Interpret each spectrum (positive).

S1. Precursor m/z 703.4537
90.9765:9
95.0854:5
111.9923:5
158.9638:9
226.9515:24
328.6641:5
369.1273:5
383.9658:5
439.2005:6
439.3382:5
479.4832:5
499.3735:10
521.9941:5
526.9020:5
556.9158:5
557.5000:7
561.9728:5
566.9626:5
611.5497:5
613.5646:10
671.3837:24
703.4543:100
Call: Small ions: 95.0854 C7H11+. Eluted at 6.6 min.

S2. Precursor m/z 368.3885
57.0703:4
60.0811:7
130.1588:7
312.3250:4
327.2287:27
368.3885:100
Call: Ion formula probably C24H50NO+. Eluted at 6.7 min.

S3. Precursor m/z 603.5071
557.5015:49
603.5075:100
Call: Reads as inorganic or metal-containing ion. (p = 0.65). Eluted at 6.7 min.

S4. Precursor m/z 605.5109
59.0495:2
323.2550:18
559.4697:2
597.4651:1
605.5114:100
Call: Ion formula probably C36H70NaO5+. (p = 0.88). Eluted at 7.0 min.
Fragment ions: 59.0495 = C3H7O+; 323.2550 = C18H36NaO3+; 559.4697 = C34H64NaO4+ (loss of C2H6O); 605.5114 = C36H70NaO5+ precursor

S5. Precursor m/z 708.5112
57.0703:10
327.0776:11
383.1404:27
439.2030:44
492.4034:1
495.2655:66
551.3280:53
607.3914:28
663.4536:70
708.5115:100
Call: Precursor loses C2H7N to 663.4536. Small ions: 57.0703 C4H9+. Eluted at 7.7 min.

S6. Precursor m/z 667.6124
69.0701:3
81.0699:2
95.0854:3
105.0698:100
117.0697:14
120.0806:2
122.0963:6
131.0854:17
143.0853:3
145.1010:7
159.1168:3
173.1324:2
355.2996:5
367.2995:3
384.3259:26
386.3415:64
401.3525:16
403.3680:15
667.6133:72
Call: Ion formula probably C44H79N2O2+. Another ion of the same compound would help confirm this. (p = 0.81). Eluted at 7.4 min.
Fragment ions: 105.0698 = C8H9+; 117.0697 = C9H9+; 122.0963 = C8H12N+; 131.0854 = C10H11+; 145.1010 = C11H13+; 355.2996 = C25H39O+; 384.3259 = C26H42NO+; 386.3415 = C26H44NO+; 401.3525 = C26H45N2O+; 403.3680 = C26H47N2O+; 667.6133 = C44H79N2O2+ precursor

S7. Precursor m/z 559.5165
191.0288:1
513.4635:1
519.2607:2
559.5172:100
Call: The ion is C34H68N2NaO2+. Another ion of the same compound would help confirm this. Eluted at 7.0 min.

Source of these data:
Instrument: Q-Exactive
Run details: run type: blank
Project: Methylobacter Natural Product Discovery
Keywords: Natural Products, Mass spectrometry, MS/MS, Discovery
